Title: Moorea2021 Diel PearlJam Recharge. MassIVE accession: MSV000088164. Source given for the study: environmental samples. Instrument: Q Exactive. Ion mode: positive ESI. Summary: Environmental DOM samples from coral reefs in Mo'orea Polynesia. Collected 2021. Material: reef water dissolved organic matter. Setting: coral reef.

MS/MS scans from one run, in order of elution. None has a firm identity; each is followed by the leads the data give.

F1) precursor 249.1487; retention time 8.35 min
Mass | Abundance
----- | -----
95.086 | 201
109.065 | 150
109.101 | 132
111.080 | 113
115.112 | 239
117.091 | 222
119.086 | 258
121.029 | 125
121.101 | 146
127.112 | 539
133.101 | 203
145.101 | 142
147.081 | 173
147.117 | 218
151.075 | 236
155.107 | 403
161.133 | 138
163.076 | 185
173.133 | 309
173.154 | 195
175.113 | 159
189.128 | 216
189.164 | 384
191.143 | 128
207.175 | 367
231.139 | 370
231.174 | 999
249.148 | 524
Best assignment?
C15H21O3+; most likely C15H20O3 as [M+H]+. No structure assigned. Confidence 0.86.
Assigned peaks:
- 95.086: C7H11+
- 109.065: C7H9O+
- 109.101: C8H13+
- 111.080: C7H11O+
- 115.112: C7H15O+
- 117.091: C6H13O2+
- 119.086: C9H11+
- 121.029: C7H5O2+
- 121.101: C9H13+
- 127.112: C8H15O+
- 133.101: C10H13+
- 145.101: C11H13+
- 147.081: C10H11O+
- 147.117: C11H15+
- 151.075: C9H11O2+ (C6H10O lost)
- 155.107: C9H15O2+ (C6H6O lost)
- 161.133: C12H17+ (C3H4O3 lost)
- 163.076: C10H11O2+ (C5H10O lost)
- 173.133: C13H17+ (C2H4O3 lost)
- 175.113: C12H15O+ (C3H6O2 lost)
- 189.128: C13H17O+ (C2H4O2 lost)
- 191.143: C13H19O+ (C2H2O2 lost)
- 231.139: C15H19O2+ (H2O lost)
- 249.148: C15H21O3+ precursor

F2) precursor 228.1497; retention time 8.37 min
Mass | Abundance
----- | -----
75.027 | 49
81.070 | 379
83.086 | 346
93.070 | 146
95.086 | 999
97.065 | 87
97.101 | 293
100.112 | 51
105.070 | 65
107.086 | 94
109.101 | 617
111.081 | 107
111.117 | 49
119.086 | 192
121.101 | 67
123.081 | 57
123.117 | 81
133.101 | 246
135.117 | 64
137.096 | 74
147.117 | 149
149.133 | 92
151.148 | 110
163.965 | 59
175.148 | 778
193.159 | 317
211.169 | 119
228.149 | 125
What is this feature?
Best ion formula, uncertain: C14H18N3+. Confidence 0.76.
Assigned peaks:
- 81.070: C6H9+
- 83.086: C6H11+
- 93.070: C7H9+
- 95.086: C7H11+
- 97.101: C7H13+
- 100.112: C6H14N+
- 105.070: C8H9+
- 107.086: C8H11+
- 109.101: C8H13+
- 111.117: C8H15+
- 119.086: C9H11+
- 121.101: C9H13+
- 123.117: C9H15+
- 133.101: C10H13+ (C4H5N3 lost)
- 135.117: C10H15+ (C4H3N3 lost)
- 147.117: C11H15+ (C3H3N3 lost)
- 228.149: C14H18N3+ precursor

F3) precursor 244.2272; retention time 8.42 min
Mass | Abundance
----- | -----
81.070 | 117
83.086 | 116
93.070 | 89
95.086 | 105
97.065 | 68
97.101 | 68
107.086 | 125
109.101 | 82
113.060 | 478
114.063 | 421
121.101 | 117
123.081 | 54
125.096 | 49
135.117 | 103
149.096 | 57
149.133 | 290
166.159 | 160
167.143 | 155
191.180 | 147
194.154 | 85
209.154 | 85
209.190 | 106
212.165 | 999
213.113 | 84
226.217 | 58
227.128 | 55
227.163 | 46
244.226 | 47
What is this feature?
Composition C14H30NO2+; not identified further. This scan alone may not settle the call. Confidence 0.95.
Assigned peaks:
- 81.070: C6H9+
- 83.086: C6H11+
- 93.070: C7H9+
- 95.086: C7H11+
- 97.065: C6H9O+
- 97.101: C7H13+
- 107.086: C8H11+
- 109.101: C8H13+
- 113.060: C6H9O2+
- 121.101: C9H13+
- 123.081: C8H11O+
- 125.096: C8H13O+
- 149.133: C11H17+ (C3H13NO2 lost)
- 166.159: C11H20N+ (C3H10O2 lost)
- 167.143: C11H19O+ (C3H11NO lost)
- 191.180: C14H23+ (2 H2O + NH3 lost)
- 209.190: C14H25O+ (H2O + NH3 lost)
- 226.217: C14H28NO+ (H2O lost)
- 244.226: C14H30NO2+ precursor

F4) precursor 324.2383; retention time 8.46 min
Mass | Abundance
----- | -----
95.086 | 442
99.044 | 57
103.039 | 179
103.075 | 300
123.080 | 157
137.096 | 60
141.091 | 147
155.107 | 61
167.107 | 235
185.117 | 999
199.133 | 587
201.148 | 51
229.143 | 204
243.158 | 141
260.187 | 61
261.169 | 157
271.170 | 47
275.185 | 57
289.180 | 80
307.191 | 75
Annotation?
C15H34NO6+; most likely C15H30O6 as [M+NH4]+. No structure assigned.

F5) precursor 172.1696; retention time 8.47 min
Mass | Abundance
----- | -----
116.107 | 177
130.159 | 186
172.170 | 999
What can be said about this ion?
C10H22NO+; most likely C10H21NO as [M+H]+. No structure assigned. Likely class: Carboxylic acids and derivatives. Confidence 0.99.
Possible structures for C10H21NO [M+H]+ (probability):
- N,N-Dibutylacetamide, CCCCN(CCCC)C(C)=O (39%)
- none of these (61%)
Assigned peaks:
- 116.107: C6H14NO+ (C4H8 lost)
- 130.159: C8H20N+ (C2H2O lost)
- 172.170: C10H22NO+ precursor

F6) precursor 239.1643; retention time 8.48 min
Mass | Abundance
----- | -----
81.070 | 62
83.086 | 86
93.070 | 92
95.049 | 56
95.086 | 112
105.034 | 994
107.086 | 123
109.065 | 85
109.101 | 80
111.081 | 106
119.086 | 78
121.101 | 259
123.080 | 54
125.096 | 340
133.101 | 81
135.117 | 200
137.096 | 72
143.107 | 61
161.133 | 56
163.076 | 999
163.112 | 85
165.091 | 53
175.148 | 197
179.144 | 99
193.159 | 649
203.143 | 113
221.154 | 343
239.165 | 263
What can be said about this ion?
C14H23O3+; most likely C14H22O3 as [M+H]+. No structure assigned. Confidence 0.74.
Assigned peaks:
- 81.070: C6H9+
- 83.086: C6H11+
- 93.070: C7H9+
- 95.049: C6H7O+
- 95.086: C7H11+
- 105.034: C7H5O+
- 107.086: C8H11+
- 109.065: C7H9O+
- 109.101: C8H13+
- 111.081: C7H11O+
- 119.086: C9H11+
- 121.101: C9H13+
- 123.080: C8H11O+
- 125.096: C8H13O+
- 133.101: C10H13+
- 135.117: C10H15+
- 137.096: C9H13O+
- 143.107: C8H15O2+ (C6H8O lost)
- 161.133: C12H17+ (C2H6O3 lost)
- 163.112: C11H15O+ (C3H8O2 lost)
- 165.091: C10H13O2+ (C4H10O lost)
- 175.148: C13H19+ (CH2O2 + H2O lost)
- 179.144: C12H19O+ (C2H4O2 lost)
- 193.159: C13H21O+ (CH2O2 lost)
- 203.143: C14H19O+ (2 H2O lost)
- 221.154: C14H21O2+ (H2O lost)
- 239.165: C14H23O3+ precursor

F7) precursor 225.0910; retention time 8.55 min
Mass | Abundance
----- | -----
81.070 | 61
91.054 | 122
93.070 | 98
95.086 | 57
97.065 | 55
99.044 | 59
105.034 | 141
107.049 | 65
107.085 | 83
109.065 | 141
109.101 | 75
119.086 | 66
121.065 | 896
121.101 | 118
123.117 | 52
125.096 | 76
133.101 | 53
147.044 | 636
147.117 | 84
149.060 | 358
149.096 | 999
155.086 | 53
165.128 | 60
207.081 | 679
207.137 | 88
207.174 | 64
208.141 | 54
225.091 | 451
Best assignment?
Composition C15H13O2+; not identified further. Confidence 1.00.
Assigned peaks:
- 91.054: C7H7+
- 93.070: C7H9+
- 99.044: C5H7O2+
- 105.034: C7H5O+
- 107.049: C7H7O+
- 109.065: C7H9O+
- 121.065: C8H9O+
- 147.044: C9H7O2+ (C6H6 lost)
- 149.060: C9H9O2+ (C6H4 lost)
- 155.086: C12H11+ (C3H2O2 lost)
- 207.081: C15H11O+ (H2O lost)
- 225.091: C15H13O2+ precursor

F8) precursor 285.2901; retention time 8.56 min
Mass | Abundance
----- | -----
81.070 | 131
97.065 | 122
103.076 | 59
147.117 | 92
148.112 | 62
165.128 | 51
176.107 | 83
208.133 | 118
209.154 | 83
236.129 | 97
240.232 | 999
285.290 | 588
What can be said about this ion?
[M+H]+ of C17H36N2O; probably N-[3-(Dimethylamino)propyl]dodecanamide, CCCCCCCCCCCC(=O)NCCCN(C)C or a near isomer. Confidence 0.79.
Possible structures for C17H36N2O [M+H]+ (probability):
- N-[3-(Dimethylamino)propyl]dodecanamide, CCCCCCCCCCCC(=O)NCCCN(C)C (28%)
- none of these (72%)
Assigned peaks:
- 81.070: C6H9+
- 97.065: C6H9O+
- 147.117: C11H15+
- 240.232: C15H30NO+ (C2H7N lost)
- 285.290: C17H37N2O+ precursor

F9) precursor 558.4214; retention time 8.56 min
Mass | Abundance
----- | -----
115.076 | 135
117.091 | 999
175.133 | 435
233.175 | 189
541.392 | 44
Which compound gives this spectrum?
[M+NH4]+ of C27H56O10; best candidate, uncertain: PPG (9), CC(O)COC(C)COC(C)COC(C)COC(C)COC(C)COC(C)COC(C)COC(C)CO. Confidence 0.67.
Possible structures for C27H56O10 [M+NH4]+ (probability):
- PPG (9), CC(O)COC(C)COC(C)COC(C)COC(C)COC(C)COC(C)COC(C)COC(C)CO (67%)
- none of these (33%)
Assigned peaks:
- 115.076: C6H11O2+
- 117.091: C6H13O2+
- 175.133: C9H19O3+
- 233.175: C12H25O4+

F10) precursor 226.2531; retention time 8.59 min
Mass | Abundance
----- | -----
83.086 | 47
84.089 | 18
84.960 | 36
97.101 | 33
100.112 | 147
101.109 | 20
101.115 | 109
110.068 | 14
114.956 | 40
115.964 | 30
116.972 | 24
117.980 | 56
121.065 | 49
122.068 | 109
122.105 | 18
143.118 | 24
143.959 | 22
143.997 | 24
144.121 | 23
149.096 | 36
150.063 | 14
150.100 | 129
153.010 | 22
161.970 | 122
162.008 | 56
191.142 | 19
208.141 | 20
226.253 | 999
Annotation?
C15H32N+; most likely C15H31N as [M+H]+. No structure assigned.

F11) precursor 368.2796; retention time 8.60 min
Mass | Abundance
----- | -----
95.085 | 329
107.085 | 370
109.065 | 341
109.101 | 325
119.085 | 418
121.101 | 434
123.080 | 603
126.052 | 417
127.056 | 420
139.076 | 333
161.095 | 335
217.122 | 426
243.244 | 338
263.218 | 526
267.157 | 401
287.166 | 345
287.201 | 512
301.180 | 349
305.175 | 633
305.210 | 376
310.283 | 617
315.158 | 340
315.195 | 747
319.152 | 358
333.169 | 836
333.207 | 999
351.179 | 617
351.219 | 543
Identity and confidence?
Best ion formula, uncertain: C21H38NO4+.

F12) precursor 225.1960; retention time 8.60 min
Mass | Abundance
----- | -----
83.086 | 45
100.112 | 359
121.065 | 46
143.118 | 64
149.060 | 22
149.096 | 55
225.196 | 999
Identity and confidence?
[M+H]+ of C13H24N2O; probably Dicyclohexylurea, O=C(NC1CCCCC1)NC1CCCCC1 or a near isomer. Confidence 0.77.
Possible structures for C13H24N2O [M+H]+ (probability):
- Dicyclohexylurea, O=C(NC1CCCCC1)NC1CCCCC1 (49%)
- none of these (51%)
Assigned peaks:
- 83.086: C6H11+
- 100.112: C6H14N+
- 121.065: C8H9O+
- 143.118: C7H15N2O+ (C6H10 lost)
- 225.196: C13H25N2O+ precursor

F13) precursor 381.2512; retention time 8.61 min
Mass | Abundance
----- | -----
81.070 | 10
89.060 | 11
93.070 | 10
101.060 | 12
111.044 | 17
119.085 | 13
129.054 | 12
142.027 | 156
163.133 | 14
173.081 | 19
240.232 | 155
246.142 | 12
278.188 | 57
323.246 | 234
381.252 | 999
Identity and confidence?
Neutral losses: C2H8NO4P to 240.232. By mass alone: 173.081 C8H13O4+, 163.133 C8H19O3+, 129.054 C6H9O3+, 119.085 C9H11+, 111.044 C6H7O2+, 101.060 C5H9O2+.

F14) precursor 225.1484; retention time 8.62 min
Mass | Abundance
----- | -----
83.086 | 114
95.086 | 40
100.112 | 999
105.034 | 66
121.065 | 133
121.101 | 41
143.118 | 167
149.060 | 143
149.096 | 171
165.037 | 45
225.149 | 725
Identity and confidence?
C13H21O3+; most likely C13H20O3 as [M+H]+. No structure assigned.

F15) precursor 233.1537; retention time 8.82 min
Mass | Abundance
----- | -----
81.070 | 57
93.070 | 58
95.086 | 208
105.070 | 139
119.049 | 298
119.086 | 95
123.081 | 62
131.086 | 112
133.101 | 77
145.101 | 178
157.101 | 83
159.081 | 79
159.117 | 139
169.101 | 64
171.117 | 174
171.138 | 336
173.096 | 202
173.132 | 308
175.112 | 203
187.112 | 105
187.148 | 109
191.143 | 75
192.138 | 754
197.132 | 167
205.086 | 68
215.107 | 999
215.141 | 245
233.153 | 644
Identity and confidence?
Composition C15H21O2+; not identified further. Confidence 1.00.
Assigned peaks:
- 81.070: C6H9+
- 93.070: C7H9+
- 95.086: C7H11+
- 105.070: C8H9+
- 119.049: C8H7O+
- 119.086: C9H11+
- 123.081: C8H11O+
- 131.086: C10H11+
- 133.101: C10H13+
- 145.101: C11H13+ (C4H8O2 lost)
- 157.101: C12H13+ (C3H8O2 lost)
- 159.081: C11H11O+ (C4H10O lost)
- 159.117: C12H15+ (C3H6O2 lost)
- 169.101: C13H13+ (C2H8O2 lost)
- 171.117: C13H15+ (C2H6O2 lost)
- 173.096: C12H13O+ (C3H8O lost)
- 173.132: C13H17+ (C2H4O2 lost)
- 175.112: C12H15O+ (C3H6O lost)
- 187.112: C13H15O+ (C2H6O lost)
- 187.148: C14H19+ (CH2O2 lost)
- 191.143: C13H19O+ (C2H2O lost)
- 197.132: C15H17+ (2 H2O lost)
- 233.153: C15H21O2+ precursor

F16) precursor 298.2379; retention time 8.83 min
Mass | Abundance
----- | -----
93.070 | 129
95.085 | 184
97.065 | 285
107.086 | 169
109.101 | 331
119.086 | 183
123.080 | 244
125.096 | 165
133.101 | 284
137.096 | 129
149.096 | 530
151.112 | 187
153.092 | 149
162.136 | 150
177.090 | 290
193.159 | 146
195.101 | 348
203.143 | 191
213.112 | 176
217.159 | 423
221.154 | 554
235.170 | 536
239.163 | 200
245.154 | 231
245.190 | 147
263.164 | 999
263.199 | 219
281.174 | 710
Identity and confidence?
Best ion formula, uncertain: C17H32NO3+. Confidence 0.65.
Assigned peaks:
- 93.070: C7H9+
- 95.085: C7H11+
- 97.065: C6H9O+
- 107.086: C8H11+
- 109.101: C8H13+
- 119.086: C9H11+
- 123.080: C8H11O+
- 125.096: C8H13O+
- 133.101: C10H13+
- 137.096: C9H13O+
- 149.096: C10H13O+
- 151.112: C10H15O+
- 153.092: C9H13O2+
- 193.159: C13H21O+
- 203.143: C14H19O+ (C3H13NO2 lost)
- 217.159: C15H21O+ (C2H11NO2 lost)
- 221.154: C14H21O2+ (C3H11NO lost)
- 235.170: C15H23O2+ (C2H9NO lost)
- 245.190: C17H25O+ (2 H2O + NH3 lost)

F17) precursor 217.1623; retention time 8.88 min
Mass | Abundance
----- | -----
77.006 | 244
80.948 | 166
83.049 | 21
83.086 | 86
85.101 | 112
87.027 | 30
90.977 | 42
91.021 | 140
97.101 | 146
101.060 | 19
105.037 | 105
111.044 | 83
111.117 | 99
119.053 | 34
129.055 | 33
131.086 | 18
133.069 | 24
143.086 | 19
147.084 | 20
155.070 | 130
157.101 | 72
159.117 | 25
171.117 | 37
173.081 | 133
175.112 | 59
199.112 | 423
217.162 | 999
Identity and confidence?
Best ion formula, uncertain: C12H25OS+. This spectrum alone may not be enough to confirm it.

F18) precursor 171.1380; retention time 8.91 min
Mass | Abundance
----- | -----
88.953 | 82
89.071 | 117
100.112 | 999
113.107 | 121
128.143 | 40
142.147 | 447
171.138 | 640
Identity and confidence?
C10H19O2+; most likely C10H18O2 as [M+H]+. No structure assigned. Some main peaks are unassigned, so the spectrum may be mixed.

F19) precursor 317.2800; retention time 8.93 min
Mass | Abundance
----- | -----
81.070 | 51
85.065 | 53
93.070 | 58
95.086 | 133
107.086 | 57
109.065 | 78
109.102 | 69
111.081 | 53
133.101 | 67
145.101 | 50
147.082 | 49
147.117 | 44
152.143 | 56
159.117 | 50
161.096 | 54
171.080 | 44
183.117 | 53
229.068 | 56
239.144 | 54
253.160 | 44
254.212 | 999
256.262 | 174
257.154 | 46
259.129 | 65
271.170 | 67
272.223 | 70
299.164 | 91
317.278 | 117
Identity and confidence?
By mass alone: 111.081 C7H11O+, 109.065 C7H9O+, 107.086 C8H11+, 95.086 C7H11+, 93.070 C7H9+, 85.065 C5H9O+, 81.070 C6H9+. Tentative formulas, best first: C17H37N2O3+ (63% of fragment height).
